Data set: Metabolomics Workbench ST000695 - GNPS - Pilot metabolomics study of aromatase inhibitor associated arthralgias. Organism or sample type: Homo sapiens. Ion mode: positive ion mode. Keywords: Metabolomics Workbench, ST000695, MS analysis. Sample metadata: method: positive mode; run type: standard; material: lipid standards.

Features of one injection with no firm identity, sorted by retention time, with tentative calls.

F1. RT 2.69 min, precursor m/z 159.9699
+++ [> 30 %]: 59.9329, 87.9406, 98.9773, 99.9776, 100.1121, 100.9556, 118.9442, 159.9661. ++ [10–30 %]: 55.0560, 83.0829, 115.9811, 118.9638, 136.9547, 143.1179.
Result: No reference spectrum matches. No formula scored well. Neutral losses: CO2 to 115.9811.

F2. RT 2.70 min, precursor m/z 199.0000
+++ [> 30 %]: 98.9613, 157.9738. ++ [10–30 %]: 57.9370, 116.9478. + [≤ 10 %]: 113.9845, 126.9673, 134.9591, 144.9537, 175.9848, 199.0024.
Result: Likely inorganic or metal-containing ion. Estimated probability 0.80.

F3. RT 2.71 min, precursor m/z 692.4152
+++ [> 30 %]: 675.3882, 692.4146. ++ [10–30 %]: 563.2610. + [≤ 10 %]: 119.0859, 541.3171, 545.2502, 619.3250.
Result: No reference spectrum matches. No formula scored well. Neutral losses: NH3 to 675.3882. Small ions: 119.0859 C9H11+.

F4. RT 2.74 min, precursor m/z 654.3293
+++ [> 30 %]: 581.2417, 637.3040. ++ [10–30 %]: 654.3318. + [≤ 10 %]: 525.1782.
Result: Tentatively CC(C)(C)c1ccc(OP2(=O)OCC3(CO2)COP(=O)(Oc2ccc(C(C)(C)C)cc2C(C)(C)C)OC3)c(C(C)(C)C)c1 (C33H50O8P2, [M+NH4]+). Estimated probability 0.55.
Structure candidates for C33H50O8P2 [M+NH4]+, most likely first: CC(C)(C)c1ccc(OP2(=O)OCC3(CO2)COP(=O)(Oc2ccc(C(C)(C)C)cc2C(C)(C)C)OC3)c(C(C)(C)C)c1 (0.55) | other (0.45)
Fragment ions: 525.1782 C25H35O8P2+ (loss of C8H19N) | 581.2417 C29H43O8P2+ (loss of C4H11N) | 637.3040 C33H51O8P2+ (loss of NH3) | 654.3318 C33H54NO8P2+ precursor

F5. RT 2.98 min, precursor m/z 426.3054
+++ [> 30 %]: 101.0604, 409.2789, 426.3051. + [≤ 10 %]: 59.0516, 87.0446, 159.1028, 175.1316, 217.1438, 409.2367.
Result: Tentative composition C20H44NO8+. Estimated probability 0.57.
Structure candidates for C20H40O8 [M+NH4]+, most likely first: CC(=O)OCC(C)OCC(C)OCC(C)OCC(C)OCC(C)OCC(C)O (in silico) (0.11) | other (0.89)
Fragment ions: 87.0446 C4H7O2+ | 101.0604 C5H9O2+ | 175.1316 C9H19O3+ | 217.1438 C11H21O4+ | 409.2789 C20H41O8+ (loss of NH3) | 426.3051 C20H44NO8+ precursor

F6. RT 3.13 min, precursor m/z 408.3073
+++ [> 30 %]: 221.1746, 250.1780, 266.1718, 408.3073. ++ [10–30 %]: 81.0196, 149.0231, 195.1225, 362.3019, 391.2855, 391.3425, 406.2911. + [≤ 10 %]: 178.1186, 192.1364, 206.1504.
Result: Tentative composition C24H42NO4+. A better scan would help confirm this.

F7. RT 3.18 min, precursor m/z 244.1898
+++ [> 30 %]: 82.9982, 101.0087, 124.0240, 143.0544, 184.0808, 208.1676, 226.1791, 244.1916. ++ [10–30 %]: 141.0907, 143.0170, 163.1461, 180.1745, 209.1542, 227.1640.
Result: The ion is C13H26NO3+. A better scan would help confirm this.

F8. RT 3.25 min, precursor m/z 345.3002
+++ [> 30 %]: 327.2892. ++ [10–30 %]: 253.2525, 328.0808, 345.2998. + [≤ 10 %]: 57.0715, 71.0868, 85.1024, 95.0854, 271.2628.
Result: A weak lead: MG 17:0, C20H40O4, [M+H]+. Estimated probability 0.62.
Fragment ions: 95.0854 C7H11+ | 253.2525 C17H33O+ (loss of C3H8O3) | 271.2628 C17H35O2+ (loss of C3H6O2) | 327.2892 C20H39O3+ (loss of H2O) | 345.2998 C20H41O4+ precursor

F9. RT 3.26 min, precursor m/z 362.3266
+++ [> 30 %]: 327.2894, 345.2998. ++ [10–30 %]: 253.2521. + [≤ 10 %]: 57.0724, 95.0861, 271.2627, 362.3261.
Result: Probably MG 17:0, C20H40O4, as [M+NH4]+. Estimated probability 0.83.
Fragment ions: 95.0861 C7H11+ | 253.2521 C17H33O+ (loss of C3H11NO3) | 271.2627 C17H35O2+ (loss of C3H9NO2) | 327.2894 C20H39O3+ (loss of H2O + NH3) | 345.2998 C20H41O4+ (loss of NH3) | 362.3261 C20H44NO4+ precursor

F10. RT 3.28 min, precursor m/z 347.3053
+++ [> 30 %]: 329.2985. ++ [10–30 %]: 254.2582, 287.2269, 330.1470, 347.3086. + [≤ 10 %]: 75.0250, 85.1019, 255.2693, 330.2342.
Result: Tentative composition C20H41O4+. The selected precursor is its M+2 isotope peak.

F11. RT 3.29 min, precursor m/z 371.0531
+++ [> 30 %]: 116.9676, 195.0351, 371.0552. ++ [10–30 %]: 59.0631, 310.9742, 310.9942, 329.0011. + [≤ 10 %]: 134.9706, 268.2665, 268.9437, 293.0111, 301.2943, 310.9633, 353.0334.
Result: Likely metal adduct ion. A better scan would help confirm this. Estimated probability 0.73.

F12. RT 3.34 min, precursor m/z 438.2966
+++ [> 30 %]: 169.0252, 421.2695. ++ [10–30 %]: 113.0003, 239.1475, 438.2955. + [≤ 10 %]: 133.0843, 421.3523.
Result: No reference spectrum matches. Ranked ion formulas (unconfirmed): C21H45NO6P+ (score 0.81, explains 81%); C26H41NNaO3+ (score 0.10, explains 80%). If C21H45NO6P+: fragment formulas: 421.2695 C21H42O6P+, 169.0252 C4H10O5P+, 113.0003 CH6O4P+. Neutral losses: NH3 to 421.2695.

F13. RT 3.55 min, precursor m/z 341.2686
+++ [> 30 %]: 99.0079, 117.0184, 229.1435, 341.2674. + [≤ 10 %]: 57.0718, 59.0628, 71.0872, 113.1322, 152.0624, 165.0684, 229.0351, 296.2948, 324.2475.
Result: [M+H]+ of C20H36O4, probably Bis(2-ethylhexyl), CCCCC(CC)COC(=O)C=CC(=O)OCC(CC)CCCC. Estimated probability 0.79.
Structure candidates for C20H36O4 [M+H]+, most likely first: Bis(2-ethylhexyl), CCCCC(CC)COC(=O)C=CC(=O)OCC(CC)CCCC (0.79) | other (0.21)
Fragment ions: 99.0079 C4H3O3+ | 113.1322 C8H17+ (*CC(CC)CCCC) | 117.0184 C4H5O4+ | 229.1435 C12H21O4+ (*OC(=O)C=CC(=O)OCC(CC)CCCC) | 341.2674 C20H37O4+ precursor

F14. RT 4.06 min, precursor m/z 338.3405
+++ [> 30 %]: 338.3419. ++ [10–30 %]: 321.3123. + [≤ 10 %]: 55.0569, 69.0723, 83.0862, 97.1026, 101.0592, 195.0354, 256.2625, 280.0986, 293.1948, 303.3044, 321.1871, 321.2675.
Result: The ion is C22H44NO+.

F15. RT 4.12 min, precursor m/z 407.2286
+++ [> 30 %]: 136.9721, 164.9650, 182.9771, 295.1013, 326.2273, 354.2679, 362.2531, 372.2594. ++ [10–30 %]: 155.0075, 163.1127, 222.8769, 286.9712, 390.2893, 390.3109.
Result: Likely formula C20H38O4S2 ([M+H]+, ion C20H39O4S2+).

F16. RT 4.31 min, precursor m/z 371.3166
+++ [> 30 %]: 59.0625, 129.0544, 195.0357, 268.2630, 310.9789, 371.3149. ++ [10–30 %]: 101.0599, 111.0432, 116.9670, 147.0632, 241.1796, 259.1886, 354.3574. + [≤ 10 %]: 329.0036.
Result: Tentative composition C22H43O4+.

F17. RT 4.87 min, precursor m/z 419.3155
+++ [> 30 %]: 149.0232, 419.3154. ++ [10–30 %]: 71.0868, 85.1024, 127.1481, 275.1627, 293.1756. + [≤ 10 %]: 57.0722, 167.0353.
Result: Tentatively Diisononyl phthalate, CC(C)CCCCCCOC(=O)c1ccccc1C(=O)OCCCCCCC(C)C or a related isomer (C26H42O4, [M+H]+). Likely class: Benzene and substituted derivatives. Estimated probability 0.54.
Structure candidates for C26H42O4 [M+H]+, most likely first: Diisononyl phthalate, CC(C)CCCCCCOC(=O)c1ccccc1C(=O)OCCCCCCC(C)C (0.54) | Bis(3,5,5-trimethylhexyl) phthalate, CC(CCOC(=O)c1ccccc1C(=O)OCCC(C)CC(C)(C)C)CC(C)(C)C (0.08) | other (0.38)
Fragment ions: 127.1481 C9H19+ | 149.0232 C8H5O3+ | 275.1627 C17H23O3+ (loss of C9H20O) | 293.1756 C17H25O4+ (loss of C9H18) | 419.3154 C26H43O4+ precursor

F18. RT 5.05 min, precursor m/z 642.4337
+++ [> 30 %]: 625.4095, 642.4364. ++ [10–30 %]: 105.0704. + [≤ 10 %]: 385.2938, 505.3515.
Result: Tentative composition C38H60NO7+. Estimated probability 0.51.
Structure candidates for C38H56O7 [M+NH4]+, most likely first: CCCCCCCCCCCCCCCC(=O)OCC(O)C1OC(c2ccc(C)cc2)OC2COC(c3ccc(C)cc3)OC21 (in silico) (0.10) | other (0.90)
Fragment ions: 105.0704 C8H9+ | 385.2938 C22H41O5+ | 505.3515 C30H49O6+ (loss of C8H11NO) | 625.4095 C38H57O7+ (loss of NH3) | 642.4364 C38H60NO7+ precursor

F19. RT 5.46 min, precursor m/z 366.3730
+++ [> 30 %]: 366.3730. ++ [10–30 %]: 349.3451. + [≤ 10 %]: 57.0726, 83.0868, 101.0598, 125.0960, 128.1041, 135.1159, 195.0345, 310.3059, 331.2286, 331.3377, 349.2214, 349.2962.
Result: Tentative composition C24H48NO+.

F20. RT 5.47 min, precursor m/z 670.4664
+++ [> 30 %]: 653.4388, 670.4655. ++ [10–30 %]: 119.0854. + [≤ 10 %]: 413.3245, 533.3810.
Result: Likely formula C40H60O7 ([M+NH4]+, ion C40H64NO7+). Estimated probability 0.79.
Structure candidates for C40H60O7 [M+NH4]+, most likely first: CCCCCCCCCCCCCCCCCC(=O)OCC(O)C1OC(c2ccc(C)cc2)OC2COC(c3ccc(C)cc3)OC21 (0.30) | CCCCCCCCCCCCCCCCCC(=O)OCC(O)C1OC(c2ccc(C)c(C)c2)OC2COC(c3ccccc3)OC21 (in silico) (0.03) | CCCCCCCCCCCCCCCC(=O)OCC(O)C1OC(c2ccc(CC)cc2)OC2COC(c3ccc(CC)cc3)OC21 (in silico) (0.03) | other (0.64)
Fragment ions: 119.0854 C9H11+ | 413.3245 C24H45O5+ | 533.3810 C32H53O6+ (loss of C8H11NO) | 653.4388 C40H61O7+ (loss of NH3) | 670.4655 C40H64NO7+ precursor

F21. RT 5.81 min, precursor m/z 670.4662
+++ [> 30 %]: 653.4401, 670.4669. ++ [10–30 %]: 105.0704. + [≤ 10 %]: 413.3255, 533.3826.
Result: Tentatively CCCCCCCCCCCCCCCCCC(=O)OCC(O)C1OC(c2ccc(C)cc2)OC2COC(c3ccc(C)cc3)OC21 or a related isomer (C40H60O7, [M+NH4]+). Estimated probability 0.59.
Structure candidates for C40H60O7 [M+NH4]+, most likely first: CCCCCCCCCCCCCCCCCC(=O)OCC(O)C1OC(c2ccc(C)cc2)OC2COC(c3ccc(C)cc3)OC21 (0.59) | other (0.41)
Fragment ions: 105.0704 C8H9+ | 413.3255 C24H45O5+ | 533.3826 C32H53O6+ (loss of C8H11NO) | 653.4401 C40H61O7+ (loss of NH3) | 670.4669 C40H64NO7+ precursor

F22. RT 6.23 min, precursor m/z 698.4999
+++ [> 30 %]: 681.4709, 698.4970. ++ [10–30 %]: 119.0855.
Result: Tentative composition C42H68NO7+. Estimated probability 0.58.
Structure candidates for C42H64O7 [M+NH4]+, most likely first: CCCCCCCCCCCCCCCCCC(=O)OCC(O)C1OC(c2ccc(C)c(C)c2)OC2COC(c3ccc(C)c(C)c3)OC21 (0.14) | other (0.86)
Fragment ions: 119.0855 C9H11+ | 681.4709 C42H65O7+ (loss of NH3) | 698.4970 C42H68NO7+ precursor

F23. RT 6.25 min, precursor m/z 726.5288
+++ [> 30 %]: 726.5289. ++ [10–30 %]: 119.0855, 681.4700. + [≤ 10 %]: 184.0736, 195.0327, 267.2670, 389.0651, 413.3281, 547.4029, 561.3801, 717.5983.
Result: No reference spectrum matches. No formula scored well. Neutral losses: C2H7N to 681.4700. Small ions: 119.0855 C9H11+.

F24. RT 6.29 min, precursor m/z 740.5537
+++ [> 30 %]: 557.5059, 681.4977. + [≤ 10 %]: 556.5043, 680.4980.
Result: Tentative composition C49H75NO2P+. Estimated probability 0.57.

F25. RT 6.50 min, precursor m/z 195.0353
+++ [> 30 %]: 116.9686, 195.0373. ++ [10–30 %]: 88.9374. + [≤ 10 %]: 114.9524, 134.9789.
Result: Likely inorganic or metal-containing ion. Estimated probability 0.80.

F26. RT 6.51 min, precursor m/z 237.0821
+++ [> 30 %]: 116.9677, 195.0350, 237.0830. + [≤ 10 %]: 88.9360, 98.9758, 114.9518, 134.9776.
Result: Probably not a sample metabolite as such: calcium adduct ion, CaC8H21O3S+. Estimated probability 0.93.

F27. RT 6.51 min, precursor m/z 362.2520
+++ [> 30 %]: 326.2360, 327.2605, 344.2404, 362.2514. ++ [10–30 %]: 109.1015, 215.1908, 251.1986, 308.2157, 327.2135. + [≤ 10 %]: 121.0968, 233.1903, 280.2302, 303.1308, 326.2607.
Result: Tentative composition C18H36NO6+. A better scan would help confirm this.

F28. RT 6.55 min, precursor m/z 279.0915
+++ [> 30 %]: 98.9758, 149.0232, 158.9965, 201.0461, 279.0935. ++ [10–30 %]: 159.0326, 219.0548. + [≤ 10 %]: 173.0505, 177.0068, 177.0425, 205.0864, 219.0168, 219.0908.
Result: Likely metal adduct ion. Estimated probability 0.56.

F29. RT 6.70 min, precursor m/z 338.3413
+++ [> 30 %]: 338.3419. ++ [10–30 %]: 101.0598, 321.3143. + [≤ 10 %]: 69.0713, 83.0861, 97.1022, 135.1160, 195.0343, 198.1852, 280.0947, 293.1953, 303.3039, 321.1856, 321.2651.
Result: Probably FA 22:1 amide, C22H43NO, as [M+H]+.
